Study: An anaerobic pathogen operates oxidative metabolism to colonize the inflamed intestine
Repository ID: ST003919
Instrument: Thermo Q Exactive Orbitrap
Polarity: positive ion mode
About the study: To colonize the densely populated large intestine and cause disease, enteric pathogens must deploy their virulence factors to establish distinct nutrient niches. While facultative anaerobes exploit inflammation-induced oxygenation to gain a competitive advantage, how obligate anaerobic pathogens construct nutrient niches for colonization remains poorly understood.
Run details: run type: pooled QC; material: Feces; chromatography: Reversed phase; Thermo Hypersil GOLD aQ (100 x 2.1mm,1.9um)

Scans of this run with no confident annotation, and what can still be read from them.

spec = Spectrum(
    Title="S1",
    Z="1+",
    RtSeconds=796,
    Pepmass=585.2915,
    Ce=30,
    peak_list=[(70.0651, 20, "C4H8N+"), (86.0969, 7, "C5H12N+"), (116.0705, 100, "C5H10NO2+"), (120.0808, 96, "C8H10N+"), (182.0811, 19, "C9H12NO3+"), (251.1395, 9, "C13H19N2O3+"), (263.1390, 59, "C14H19N2O3+"), (295.1654, 56, "C15H23N2O4+"), (323.1599, 34, "C16H23N2O5+"), (470.2290, 14, "C25H32N3O6+ (loss of C5H9NO2)")]
)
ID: C30H41N4O8+; most likely C30H40N4O8 as [M+H]+. No structure assigned. Confidence 0.89.

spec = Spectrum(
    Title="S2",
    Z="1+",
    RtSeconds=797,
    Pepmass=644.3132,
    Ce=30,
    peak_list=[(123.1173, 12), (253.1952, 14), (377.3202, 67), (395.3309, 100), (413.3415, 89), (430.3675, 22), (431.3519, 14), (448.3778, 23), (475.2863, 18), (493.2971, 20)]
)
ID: Fragments with one fitting formula: 123.1173 C9H15+. Tentative formulas, best first: C31H52NO9P2+ 0.25.

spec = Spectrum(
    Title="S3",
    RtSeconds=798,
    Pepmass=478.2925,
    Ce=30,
    peak_list=[(60.0811, 3), (86.0968, 7, "C5H12N+"), (104.1071, 100, "C5H14NO+"), (184.0733, 25, "C5H15NO4P+"), (335.2376, 3)]
)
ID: C23H45NO7P+; most likely C23H44NO7P as [M+H]+. No structure assigned. Confidence 0.86.

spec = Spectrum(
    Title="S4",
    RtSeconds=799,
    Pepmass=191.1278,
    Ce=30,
    peak_list=[(57.0702, 24, "C4H9+ (loss of C5H10O4)"), (59.0494, 91, "C3H7O+ (loss of C6H12O3)"), (73.0284, 100, "C3H5O2+ (loss of C6H14O2)"), (105.9628, 6), (107.0849, 3), (139.9820, 8), (167.9765, 12)]
)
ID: C9H19O4+; most likely C9H18O4 as [M+H]+. No structure assigned. Confidence 0.74. The spectrum may be mixed.
Chance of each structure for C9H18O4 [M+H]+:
0.13 2-(2-butoxyethoxy)ethyl formate, CCCCOCCOCCOC=O
0.87 other

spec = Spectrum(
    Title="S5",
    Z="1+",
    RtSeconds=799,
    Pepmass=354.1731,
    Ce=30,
    peak_list=[(107.0853, 11, "C8H11+"), (121.1014, 5, "C9H13+"), (122.0271, 11, "C3H8NO2S+"), (133.1012, 57, "C10H13+"), (137.0964, 33, "C9H13O+"), (149.1333, 5, "C11H17+"), (164.0376, 9, "C5H10NO3S+ (loss of C13H18O)"), (173.1331, 5, "C13H17+ (loss of C5H11NO4S)"), (191.1432, 100, "C13H19O+ (loss of C5H9NO3S)"), (354.1736, 7, "C18H28NO4S+ precursor")]
)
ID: C18H28NO4S+; most likely C18H27NO4S as [M+H]+. No structure assigned. Confidence 0.82.

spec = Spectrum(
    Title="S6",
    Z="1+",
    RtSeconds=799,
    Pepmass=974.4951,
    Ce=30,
    peak_list=[(71.0492, 17, "C4H7O+"), (85.0289, 43, "C4H5O2+"), (111.0439, 10, "C6H7O2+"), (129.0547, 16, "C6H9O3+"), (187.1486, 10, "C14H19+"), (203.1797, 12, "C15H23+"), (393.3148, 12, "C28H41O+"), (411.3255, 11, "C28H43O2+"), (439.3202, 30, "C29H43O3+"), (457.3316, 100, "C29H45O4+")]
)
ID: [M+NH4]+ of C47H72O20; a weak lead is CC1OC(OC2C(OC(=O)C34CCC(C)(C)CC3C3=CCC5C6(C)CC(O)C(OC7OC(C(=O)O)C(O)C(O)C7O)C(C)(C(=O)O)C6CCC5(C)C3(C)CC4)OCC(O)C2O)C(O)C(O)C1O or something close to it. Likely class: Prenol lipids. Confidence 0.52.
Chance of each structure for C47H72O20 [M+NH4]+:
0.39 CC1OC(OC2C(OC(=O)C34CCC(C)(C)CC3C3=CCC5C6(C)CC(O)C(OC7OC(C(=O)O)C(O)C(O)C7O)C(C)(C(=O)O)C6CCC5(C)C3(C)CC4)OCC(O)C2O)C(O)C(O)C1O
0.61 other

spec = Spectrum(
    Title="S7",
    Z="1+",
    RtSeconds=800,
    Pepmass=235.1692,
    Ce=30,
    peak_list=[(217.1216, 3), (217.1588, 100, "C15H21O+ (loss of H2O)"), (235.1693, 61, "C15H23O2+ precursor")]
)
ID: [M+H]+ of C15H22O2; a weak lead is Valerenic acid, CC(=CC1CCC(C)C2CCC(C)=C12)C(=O)O or something close to it. Confidence 0.56.
Chance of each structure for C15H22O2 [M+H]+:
0.28 Valerenic acid, CC(=CC1CCC(C)C2CCC(C)=C12)C(=O)O
0.72 other

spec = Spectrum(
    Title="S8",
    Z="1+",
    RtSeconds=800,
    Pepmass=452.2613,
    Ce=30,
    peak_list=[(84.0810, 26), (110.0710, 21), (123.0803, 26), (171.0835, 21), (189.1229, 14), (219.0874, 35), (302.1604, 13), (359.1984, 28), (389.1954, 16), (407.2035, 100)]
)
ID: Mass differences fit C2H7N to 407.2035. Fragments with one fitting formula: 123.0803 C8H11O+, 110.0710 C5H8N3+, 84.0810 C5H10N+. Possible markers: 110.0710 (histidine immonium), 84.0810 (lysine or pipecolate immonium).

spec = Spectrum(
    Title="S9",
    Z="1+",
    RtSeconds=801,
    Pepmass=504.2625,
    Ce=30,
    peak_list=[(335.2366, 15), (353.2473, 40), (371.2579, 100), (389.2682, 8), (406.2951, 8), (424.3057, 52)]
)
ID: Ion formula probably C24H42NO8S+.

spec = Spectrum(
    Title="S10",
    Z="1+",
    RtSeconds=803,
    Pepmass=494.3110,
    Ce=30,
    peak_list=[(165.0554, 9, "C9H9O3+"), (182.0810, 16, "C9H12NO3+"), (312.1953, 62), (313.1800, 15), (330.2057, 34, "C20H28NO3+ (loss of C7H16O4)"), (376.2116, 100, "C21H30NO5+ (loss of C6H14O2)"), (395.2551, 9), (412.2844, 15, "C26H38NO3+ (loss of CH6O4)"), (430.2942, 14, "C26H40NO4+ (loss of CH2O2 + H2O)"), (476.2945, 10)]
)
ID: Ion formula probably C27H44NO7+. This scan alone may not settle the call. Confidence 0.74.

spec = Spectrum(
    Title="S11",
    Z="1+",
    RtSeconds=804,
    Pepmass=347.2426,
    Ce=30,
    peak_list=[(67.0543, 6, "C5H7+"), (81.0704, 10, "C6H9+"), (95.0858, 8, "C7H11+"), (109.1011, 8, "C8H13+"), (121.1012, 7, "C9H13+"), (257.1900, 8, "C18H25O+ (loss of H10O5)"), (265.2162, 6, "C17H29O2+ (loss of CH6O4)"), (275.2005, 53, "C18H27O2+ (loss of H8O4)"), (293.2110, 100, "C18H29O3+ (loss of 3 H2O)"), (311.2216, 22, "C18H31O4+ (loss of 2 H2O)")]
)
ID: C18H35O6+; most likely C18H34O6 as [M+H]+. No structure assigned. Confidence 0.99.
Chance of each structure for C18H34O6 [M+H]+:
0.30 Phloionic acid, O=C(O)CCCCCCCC(O)C(O)CCCCCCCC(=O)O
0.70 other

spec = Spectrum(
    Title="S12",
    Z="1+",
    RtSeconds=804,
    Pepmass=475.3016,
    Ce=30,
    peak_list=[(55.8937, 7), (86.0968, 39, "C5H12N+"), (90.1123, 8), (132.1022, 44, "C6H14NO2+"), (149.1324, 10, "C11H17+"), (214.0759, 9), (308.2223, 65, "C18H30NO3+ (loss of C5H13NO5)"), (326.2329, 100, "C18H32NO4+ (loss of C5H11NO4)"), (457.2938, 12), (475.2979, 12, "C23H43N2O8+ precursor")]
)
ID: Ion formula probably C23H43N2O8+. Confidence 0.76.

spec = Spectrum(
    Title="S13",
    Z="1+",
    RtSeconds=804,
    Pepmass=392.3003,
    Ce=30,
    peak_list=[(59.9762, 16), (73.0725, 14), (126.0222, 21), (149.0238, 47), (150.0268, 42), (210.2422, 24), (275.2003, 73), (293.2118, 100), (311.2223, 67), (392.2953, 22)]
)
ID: Tentative formulas, best first: C20H42NO6+ 0.80. Assuming C20H42NO6+: main product ions: 311.2223 C18H31O4+, 293.2118 C18H29O3+, 275.2003 C18H27O2+.

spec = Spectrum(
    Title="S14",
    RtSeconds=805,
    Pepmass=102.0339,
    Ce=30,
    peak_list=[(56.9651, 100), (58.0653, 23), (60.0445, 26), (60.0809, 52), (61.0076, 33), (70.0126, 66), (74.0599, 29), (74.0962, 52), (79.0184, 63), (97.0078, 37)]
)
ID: Not annotated. The spectrum may be mixed.

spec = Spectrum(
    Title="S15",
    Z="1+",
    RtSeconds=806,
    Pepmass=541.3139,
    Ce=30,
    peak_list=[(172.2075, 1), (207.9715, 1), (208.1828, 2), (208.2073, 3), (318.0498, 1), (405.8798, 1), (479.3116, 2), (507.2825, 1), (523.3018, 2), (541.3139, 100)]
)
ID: Ion formula probably C30H46NaO7+.

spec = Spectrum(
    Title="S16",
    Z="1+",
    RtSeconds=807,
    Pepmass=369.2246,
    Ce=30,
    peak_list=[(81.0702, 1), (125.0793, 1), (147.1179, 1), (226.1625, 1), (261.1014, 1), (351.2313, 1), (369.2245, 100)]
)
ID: Composition C18H34NaO6+; not identified further. Another ion of the same compound would help confirm this.

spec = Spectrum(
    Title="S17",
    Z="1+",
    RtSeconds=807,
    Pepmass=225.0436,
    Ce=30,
    peak_list=[(55.0545, 3, "C4H7+ (loss of C4H10OS3)"), (57.0701, 24, "C4H9+ (loss of C4H8OS3)"), (87.0267, 7, "C4H7S+ (loss of C4H10OS2)"), (89.0424, 9, "C4H9S+ (loss of C4H8OS2)"), (105.0369, 3, "C4H9OS+ (loss of C4H8S2)"), (106.9982, 3, "C3H7S2+ (loss of C5H10OS)"), (137.0090, 22, "C4H9OS2+ (loss of C4H8S)"), (168.9812, 27, "C4H9OS3+ (loss of C4H8)"), (207.1386, 3), (225.0436, 100, "C8H17OS3+ precursor")]
)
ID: Ion formula probably C8H17OS3+. Confidence 0.68.
Chance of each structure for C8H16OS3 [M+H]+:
0.08 CC1(C)CS(=O)CC(C)(C)SS1 (in silico)
0.05 Foetisulfide A, CCC(C)SSCC=C[S+](C)[O-]
0.04 CC1(C)CS(=O)C(C)(C)CSS1 (in silico)
0.03 CC1(C)CSSCC(C)(C)S1=O (in silico)
0.80 other

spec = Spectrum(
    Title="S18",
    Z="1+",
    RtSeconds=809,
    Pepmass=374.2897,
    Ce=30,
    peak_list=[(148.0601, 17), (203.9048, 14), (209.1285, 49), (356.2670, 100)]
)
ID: Ion formula probably C20H40NO5+. Another ion of the same compound would help confirm this. Some main peaks are unassigned, so the spectrum may be mixed.

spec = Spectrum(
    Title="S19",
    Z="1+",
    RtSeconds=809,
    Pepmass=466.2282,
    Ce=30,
    peak_list=[(69.0335, 100, "C4H5O+"), (87.0444, 21, "C4H7O2+"), (155.0703, 30, "C8H11O3+"), (173.0819, 13, "C8H13O4+"), (191.0915, 5, "C8H15O5+"), (241.1078, 5, "C12H17O5+"), (259.1169, 21, "C12H19O6+"), (277.1294, 10), (345.1570, 8), (363.1659, 7, "C16H27O9+ (loss of C4H9NO2)")]
)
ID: Tentatively CC(O)CC(=O)OC(C)CC(=O)OC(C)CC(=O)OC(C)CC(=O)OC(C)CC(=O)O (C20H32O11, [M+NH4]+). Likely class: Carboxylic acids and derivatives. Confidence 0.68.
Chance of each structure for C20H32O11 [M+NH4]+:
0.68 CC(O)CC(=O)OC(C)CC(=O)OC(C)CC(=O)OC(C)CC(=O)OC(C)CC(=O)O
0.32 other

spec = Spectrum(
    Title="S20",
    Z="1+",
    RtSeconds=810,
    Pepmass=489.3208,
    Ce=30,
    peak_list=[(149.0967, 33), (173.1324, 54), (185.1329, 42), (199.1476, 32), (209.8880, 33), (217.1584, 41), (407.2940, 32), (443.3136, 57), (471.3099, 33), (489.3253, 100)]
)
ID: Mass differences fit H2O to 471.3099. Fragments with one fitting formula: 173.1324 C13H17+, 149.0967 C10H13O+.

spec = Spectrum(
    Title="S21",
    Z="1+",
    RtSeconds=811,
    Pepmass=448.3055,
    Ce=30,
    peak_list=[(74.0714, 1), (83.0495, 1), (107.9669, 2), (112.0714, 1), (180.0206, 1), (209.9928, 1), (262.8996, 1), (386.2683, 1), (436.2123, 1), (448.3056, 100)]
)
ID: Ion formula probably C26H42NO5+. Another ion of the same compound would help confirm this.

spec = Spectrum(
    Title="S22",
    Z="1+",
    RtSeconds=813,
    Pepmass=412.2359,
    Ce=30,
    peak_list=[(67.0544, 25, "C5H7+"), (81.0701, 16, "C6H9+"), (109.1008, 31, "C8H13+"), (155.1063, 56, "C9H15O2+"), (173.1180, 56, "C9H17O3+"), (195.1378, 32, "C12H19O2+"), (213.1486, 18, "C12H21O3+ (loss of C6H17NO4S)"), (277.2167, 55), (295.2274, 34), (359.1899, 100, "C18H31O5S+ (loss of 2 H2O + NH3)")]
)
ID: C18H38NO7S+; most likely C18H34O7S as [M+NH4]+. No structure assigned. Confidence 0.72.

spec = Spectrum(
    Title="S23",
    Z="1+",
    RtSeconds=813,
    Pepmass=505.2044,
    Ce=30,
    peak_list=[(55.9932, 2), (95.1179, 2), (109.1020, 2, "C8H13+"), (148.0039, 11), (209.8742, 4), (329.1724, 51, "C18H26NaO4+ (loss of C6H8O6)"), (329.2146, 3), (487.2651, 10), (505.2042, 100, "C24H34NaO10+ precursor")]
)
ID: Ion formula probably C24H34NaO10+. Confidence 0.76.

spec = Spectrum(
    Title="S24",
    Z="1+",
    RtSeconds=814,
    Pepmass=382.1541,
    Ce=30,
    peak_list=[(182.0496, 49, "C6H8N5S+"), (194.0496, 21, "C7H8N5S+ (loss of C9H16O4)"), (250.1121, 74, "C11H16N5S+ (loss of C5H8O4)"), (382.1540, 100, "C16H24N5O4S+ precursor")]
)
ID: [M+H]+ of C16H23N5O4S, probably CSc1nc(NCC=C(C)C)c2ncn(C3OC(CO)C(O)C3O)c2n1. Likely class: Purine nucleosides. Confidence 0.78.
Chance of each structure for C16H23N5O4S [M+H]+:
0.78 CSc1nc(NCC=C(C)C)c2ncn(C3OC(CO)C(O)C3O)c2n1
0.22 other

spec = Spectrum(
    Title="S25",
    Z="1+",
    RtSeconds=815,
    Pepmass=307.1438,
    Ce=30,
    peak_list=[(144.0810, 8, "C10H10N+ (loss of C9H9NO2)"), (147.0441, 100, "C9H7O2+ (loss of C10H12N2)"), (307.1482, 9)]
)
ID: Tentatively O=C(C=Cc1ccc(O)cc1)NCCc1c[nH]c2ccccc12 (C19H18N2O2, [M+H]+). Likely class: Indoles and derivatives. Confidence 0.56.
Chance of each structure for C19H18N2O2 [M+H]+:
0.56 O=C(C=Cc1ccc(O)cc1)NCCc1c[nH]c2ccccc12
0.03 O=C(C=Cc1ccc(O)cc1)NCCc1cc2ccccc2[nH]1
0.41 other

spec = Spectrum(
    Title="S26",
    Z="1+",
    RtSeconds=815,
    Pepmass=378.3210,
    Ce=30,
    peak_list=[(74.9031, 14), (184.7812, 13), (209.1311, 46), (261.2232, 19), (279.2328, 100, "C18H31O2+ (loss of C2H13NO3)"), (297.2425, 81, "C18H33O3+ (loss of C2H11NO2)"), (328.1735, 15), (333.2602, 18), (342.1740, 17)]
)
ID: Ion formula probably C20H44NO5+. Confidence 0.50.
Chance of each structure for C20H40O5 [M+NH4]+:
0.13 methyl 10,18-dihydroxy-9-methoxyoctadecanoate, COC(=O)CCCCCCCC(OC)C(O)CCCCCCCCO
0.03 methyl 9,18-dihydroxy-10-methoxyoctadecanoate, COC(=O)CCCCCCCC(O)C(CCCCCCCCO)OC
0.84 other

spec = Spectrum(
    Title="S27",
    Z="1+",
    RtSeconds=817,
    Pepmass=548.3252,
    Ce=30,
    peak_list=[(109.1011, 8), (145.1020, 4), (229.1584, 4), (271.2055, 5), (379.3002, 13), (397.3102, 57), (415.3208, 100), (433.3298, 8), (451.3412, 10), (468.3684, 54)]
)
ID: Composition C27H50NO8S+; not identified further.

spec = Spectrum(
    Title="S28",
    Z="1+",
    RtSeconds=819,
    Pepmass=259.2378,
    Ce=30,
    peak_list=[(69.0332, 11, "C4H5O+ (loss of C10H26N2O)"), (81.0698, 17, "C6H9+ (loss of C8H22N2O2)"), (83.0860, 13, "C6H11+ (loss of C8H20N2O2)"), (91.0540, 12, "C7H7+ (loss of C7H24N2O2)"), (95.0856, 14, "C7H11+ (loss of C7H20N2O2)"), (115.9350, 11), (154.1746, 11), (161.1320, 13), (197.1550, 11), (214.1807, 100, "C12H24NO2+ (loss of C2H7N)")]
)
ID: Ion formula probably C14H31N2O2+. This scan alone may not settle the call. Confidence 0.71.

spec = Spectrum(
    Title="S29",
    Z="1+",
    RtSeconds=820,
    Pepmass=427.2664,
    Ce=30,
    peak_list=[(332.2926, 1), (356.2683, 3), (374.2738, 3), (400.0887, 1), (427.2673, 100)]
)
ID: Composition C21H40NaO7+; not identified further. Another ion of the same compound would help confirm this.

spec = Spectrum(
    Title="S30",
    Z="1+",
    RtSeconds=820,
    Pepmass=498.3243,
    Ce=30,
    peak_list=[(108.0477, 54, "C3H10NOS+"), (126.0220, 82, "C2H8NO3S+"), (319.2420, 30, "C24H31+ (loss of C3H17NO5S)"), (337.2525, 79, "C24H33O+ (loss of C3H15NO4S)"), (355.2629, 28, "C24H35O2+ (loss of C3H13NO3S)"), (380.2945, 71, "C26H38NO+ (loss of CH10O4S)"), (398.3037, 27), (444.2925, 100, "C27H42NO2S+ (loss of 3 H2O)"), (462.3114, 37), (480.2702, 46)]
)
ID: Tentatively CC(CCC(=O)NCCS(C)=O)C1CCC2C3C(O)CC4CC(O)CCC4(C)C3CC(O)C12C (C27H47NO5S, [M+H]+). Confidence 0.53.
Chance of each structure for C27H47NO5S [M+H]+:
0.53 CC(CCC(=O)NCCS(C)=O)C1CCC2C3C(O)CC4CC(O)CCC4(C)C3CC(O)C12C
0.47 other
